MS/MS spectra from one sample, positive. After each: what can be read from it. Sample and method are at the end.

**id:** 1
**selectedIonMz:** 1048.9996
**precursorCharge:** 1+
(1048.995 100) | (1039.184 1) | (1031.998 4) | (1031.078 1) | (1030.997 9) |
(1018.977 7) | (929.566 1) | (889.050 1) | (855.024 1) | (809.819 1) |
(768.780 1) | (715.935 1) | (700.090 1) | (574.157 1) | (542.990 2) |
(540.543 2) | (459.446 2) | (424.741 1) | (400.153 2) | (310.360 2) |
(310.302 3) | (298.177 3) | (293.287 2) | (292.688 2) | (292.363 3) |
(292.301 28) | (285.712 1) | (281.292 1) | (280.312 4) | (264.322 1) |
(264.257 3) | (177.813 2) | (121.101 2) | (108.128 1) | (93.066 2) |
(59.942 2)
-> Ion formula probably C70H130NO4+. This ion alone may not settle the call. Observed at 683 s.

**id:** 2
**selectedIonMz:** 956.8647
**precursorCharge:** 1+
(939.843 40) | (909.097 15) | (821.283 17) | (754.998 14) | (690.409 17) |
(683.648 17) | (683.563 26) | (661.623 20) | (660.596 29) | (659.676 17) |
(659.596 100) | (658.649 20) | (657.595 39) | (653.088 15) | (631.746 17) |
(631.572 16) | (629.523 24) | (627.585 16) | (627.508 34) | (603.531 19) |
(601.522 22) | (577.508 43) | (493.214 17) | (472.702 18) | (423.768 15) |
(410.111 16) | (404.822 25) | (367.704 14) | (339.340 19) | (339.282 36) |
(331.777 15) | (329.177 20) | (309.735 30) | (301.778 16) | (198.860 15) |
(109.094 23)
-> Ion formula C61H114NO6+; adduct and structure open. Observed at 686 s.

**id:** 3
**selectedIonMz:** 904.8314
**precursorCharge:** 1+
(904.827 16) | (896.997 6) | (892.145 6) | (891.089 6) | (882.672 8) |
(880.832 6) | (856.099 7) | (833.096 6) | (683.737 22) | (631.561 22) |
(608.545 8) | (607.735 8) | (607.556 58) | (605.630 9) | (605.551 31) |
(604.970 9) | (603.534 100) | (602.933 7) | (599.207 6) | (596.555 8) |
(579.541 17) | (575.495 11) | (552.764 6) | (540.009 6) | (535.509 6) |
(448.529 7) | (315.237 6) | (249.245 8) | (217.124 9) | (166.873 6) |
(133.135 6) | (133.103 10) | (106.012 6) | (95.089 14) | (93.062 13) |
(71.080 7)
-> Ion formula C57H110NO6+; adduct and structure open. Observed at 687 s.

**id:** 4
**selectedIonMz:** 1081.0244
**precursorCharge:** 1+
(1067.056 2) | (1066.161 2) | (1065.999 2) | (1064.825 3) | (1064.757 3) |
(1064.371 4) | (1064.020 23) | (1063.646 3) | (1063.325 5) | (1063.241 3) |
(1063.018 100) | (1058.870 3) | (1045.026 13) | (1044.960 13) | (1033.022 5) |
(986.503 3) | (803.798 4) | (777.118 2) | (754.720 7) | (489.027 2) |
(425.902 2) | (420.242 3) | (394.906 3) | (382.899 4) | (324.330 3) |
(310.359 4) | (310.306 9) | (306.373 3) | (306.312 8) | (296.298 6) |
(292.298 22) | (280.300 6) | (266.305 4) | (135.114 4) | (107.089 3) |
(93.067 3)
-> Ion formula probably C71H134NO5+. Observed at 692 s.

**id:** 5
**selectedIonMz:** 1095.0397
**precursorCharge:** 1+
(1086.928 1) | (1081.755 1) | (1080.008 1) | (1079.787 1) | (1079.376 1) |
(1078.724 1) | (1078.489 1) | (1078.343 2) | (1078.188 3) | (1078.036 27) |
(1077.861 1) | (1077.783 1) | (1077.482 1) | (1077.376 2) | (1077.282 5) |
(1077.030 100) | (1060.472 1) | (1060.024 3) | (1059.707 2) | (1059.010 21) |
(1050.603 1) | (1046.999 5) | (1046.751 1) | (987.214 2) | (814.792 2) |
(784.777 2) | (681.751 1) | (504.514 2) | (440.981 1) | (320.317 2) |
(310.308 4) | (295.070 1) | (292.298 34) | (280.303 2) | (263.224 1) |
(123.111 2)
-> Ion formula probably C72H136NO5+. Observed at 701 s.

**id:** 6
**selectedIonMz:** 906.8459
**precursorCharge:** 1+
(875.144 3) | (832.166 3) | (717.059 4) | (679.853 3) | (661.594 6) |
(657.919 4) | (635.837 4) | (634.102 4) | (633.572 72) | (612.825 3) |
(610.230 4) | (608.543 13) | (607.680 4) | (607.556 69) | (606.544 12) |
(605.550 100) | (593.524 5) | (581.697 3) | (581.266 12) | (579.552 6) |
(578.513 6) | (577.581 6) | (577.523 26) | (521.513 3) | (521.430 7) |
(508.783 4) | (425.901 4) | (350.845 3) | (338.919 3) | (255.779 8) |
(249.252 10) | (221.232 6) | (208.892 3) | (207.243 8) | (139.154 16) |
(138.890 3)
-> Ion formula probably C57H112NO6+. Observed at 701 s.

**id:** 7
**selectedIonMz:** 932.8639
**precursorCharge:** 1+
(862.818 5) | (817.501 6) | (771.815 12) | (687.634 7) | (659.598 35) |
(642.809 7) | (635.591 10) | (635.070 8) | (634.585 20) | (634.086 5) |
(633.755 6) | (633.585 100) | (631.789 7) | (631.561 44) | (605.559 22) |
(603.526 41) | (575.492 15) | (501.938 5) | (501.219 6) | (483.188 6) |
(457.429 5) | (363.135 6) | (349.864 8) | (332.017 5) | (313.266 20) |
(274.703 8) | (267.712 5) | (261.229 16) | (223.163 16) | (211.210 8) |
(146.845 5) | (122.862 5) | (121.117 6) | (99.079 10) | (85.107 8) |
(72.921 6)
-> Ion formula C59H114NO6+; adduct and structure open. Observed at 703 s.

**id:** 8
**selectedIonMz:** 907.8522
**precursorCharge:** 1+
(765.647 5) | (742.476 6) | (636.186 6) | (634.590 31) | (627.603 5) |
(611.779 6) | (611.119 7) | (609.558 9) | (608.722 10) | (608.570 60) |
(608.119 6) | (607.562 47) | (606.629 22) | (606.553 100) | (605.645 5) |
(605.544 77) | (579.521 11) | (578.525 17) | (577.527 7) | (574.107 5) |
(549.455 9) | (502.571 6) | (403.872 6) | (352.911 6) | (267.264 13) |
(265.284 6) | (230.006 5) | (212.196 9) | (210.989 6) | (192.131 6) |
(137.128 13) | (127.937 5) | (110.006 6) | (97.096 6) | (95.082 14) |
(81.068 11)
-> Ion formula probably C57H112NO6+. Observed at 703 s.

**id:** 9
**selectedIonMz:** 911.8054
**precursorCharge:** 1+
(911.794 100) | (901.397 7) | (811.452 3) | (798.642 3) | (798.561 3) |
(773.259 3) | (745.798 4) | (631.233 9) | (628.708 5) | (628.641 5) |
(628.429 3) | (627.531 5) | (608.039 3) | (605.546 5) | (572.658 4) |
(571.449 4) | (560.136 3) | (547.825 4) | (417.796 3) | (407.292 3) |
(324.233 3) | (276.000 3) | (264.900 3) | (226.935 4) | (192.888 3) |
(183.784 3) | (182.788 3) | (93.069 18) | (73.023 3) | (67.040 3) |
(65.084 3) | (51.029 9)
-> Ion formula probably C57H108NaO6+. This ion alone may not settle the call. Observed at 703 s.

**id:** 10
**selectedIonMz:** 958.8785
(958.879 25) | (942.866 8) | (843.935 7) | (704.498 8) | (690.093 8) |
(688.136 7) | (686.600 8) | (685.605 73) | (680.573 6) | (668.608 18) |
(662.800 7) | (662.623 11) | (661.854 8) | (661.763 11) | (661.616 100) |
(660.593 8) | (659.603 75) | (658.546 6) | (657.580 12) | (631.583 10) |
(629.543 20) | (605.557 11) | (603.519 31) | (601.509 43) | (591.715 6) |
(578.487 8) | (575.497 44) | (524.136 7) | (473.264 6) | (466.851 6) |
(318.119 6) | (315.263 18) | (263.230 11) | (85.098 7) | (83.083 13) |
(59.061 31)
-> Ion formula C61H116NO6+; adduct and structure open. Observed at 703 s.

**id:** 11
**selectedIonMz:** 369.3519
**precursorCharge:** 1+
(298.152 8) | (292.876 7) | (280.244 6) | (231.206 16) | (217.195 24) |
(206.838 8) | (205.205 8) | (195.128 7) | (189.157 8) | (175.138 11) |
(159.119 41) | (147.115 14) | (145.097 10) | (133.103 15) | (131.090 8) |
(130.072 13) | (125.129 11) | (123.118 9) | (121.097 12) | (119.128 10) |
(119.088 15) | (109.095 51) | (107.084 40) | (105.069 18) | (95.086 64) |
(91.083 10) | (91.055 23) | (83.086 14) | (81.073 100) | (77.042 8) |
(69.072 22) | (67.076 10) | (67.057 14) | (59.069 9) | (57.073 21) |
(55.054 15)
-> Ion formula C27H45+; adduct and structure open. Much of the strong signal is not assigned to this ion. Observed at 704 s.

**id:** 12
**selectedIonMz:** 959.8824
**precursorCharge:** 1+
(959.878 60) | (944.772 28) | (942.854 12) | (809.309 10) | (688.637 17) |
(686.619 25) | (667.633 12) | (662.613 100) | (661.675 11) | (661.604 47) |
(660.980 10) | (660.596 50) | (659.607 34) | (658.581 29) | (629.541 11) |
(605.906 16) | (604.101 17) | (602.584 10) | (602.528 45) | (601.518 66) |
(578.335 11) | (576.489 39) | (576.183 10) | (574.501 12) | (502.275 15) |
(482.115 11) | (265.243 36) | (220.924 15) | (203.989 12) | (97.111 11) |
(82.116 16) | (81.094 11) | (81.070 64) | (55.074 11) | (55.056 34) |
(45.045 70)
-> Ion formula C61H116NO6+; adduct and structure open. What was isolated is the M+1 isotope of that ion. Observed at 704 s.

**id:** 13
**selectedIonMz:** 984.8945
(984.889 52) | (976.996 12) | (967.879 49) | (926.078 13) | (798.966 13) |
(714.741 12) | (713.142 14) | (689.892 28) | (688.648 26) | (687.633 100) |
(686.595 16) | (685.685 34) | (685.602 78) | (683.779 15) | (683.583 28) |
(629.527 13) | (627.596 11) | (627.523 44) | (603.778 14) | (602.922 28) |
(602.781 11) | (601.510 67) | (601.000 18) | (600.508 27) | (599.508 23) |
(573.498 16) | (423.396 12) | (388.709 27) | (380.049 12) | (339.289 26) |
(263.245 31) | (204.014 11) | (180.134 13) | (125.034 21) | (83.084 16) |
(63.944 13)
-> Ion formula C63H118NO6+; adduct and structure open. Observed at 705 s.

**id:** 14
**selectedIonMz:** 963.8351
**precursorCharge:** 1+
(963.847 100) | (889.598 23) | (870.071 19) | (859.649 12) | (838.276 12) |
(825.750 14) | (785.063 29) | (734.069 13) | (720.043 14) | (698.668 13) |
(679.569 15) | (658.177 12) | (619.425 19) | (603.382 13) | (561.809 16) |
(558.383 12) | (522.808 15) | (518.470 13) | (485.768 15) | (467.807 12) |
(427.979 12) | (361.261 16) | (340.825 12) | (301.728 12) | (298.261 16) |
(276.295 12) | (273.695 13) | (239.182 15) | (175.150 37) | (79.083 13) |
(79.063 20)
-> Ion formula C61H112NaO6+; adduct and structure open. This ion alone may not settle the call. Much of the strong signal is not assigned to this ion. Observed at 706 s.

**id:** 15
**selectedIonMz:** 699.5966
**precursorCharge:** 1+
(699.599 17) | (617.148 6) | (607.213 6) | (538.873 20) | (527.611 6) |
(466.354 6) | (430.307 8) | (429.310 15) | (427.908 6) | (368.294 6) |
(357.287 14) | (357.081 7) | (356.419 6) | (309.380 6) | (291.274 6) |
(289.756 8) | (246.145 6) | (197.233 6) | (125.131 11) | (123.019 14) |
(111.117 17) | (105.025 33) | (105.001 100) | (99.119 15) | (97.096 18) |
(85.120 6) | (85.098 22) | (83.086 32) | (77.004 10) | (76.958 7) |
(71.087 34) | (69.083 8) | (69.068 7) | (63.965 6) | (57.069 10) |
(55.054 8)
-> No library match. Formula: undetermined. Observed at 708 s.

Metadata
Method: Q-TOF LC-MS/MS positive mode
Run type: pooled QC
Study: Metabolomics Workbench ST000330 - GNPS - Effects of Zinc on GI tract metabolites (Part 1: Esophagus)
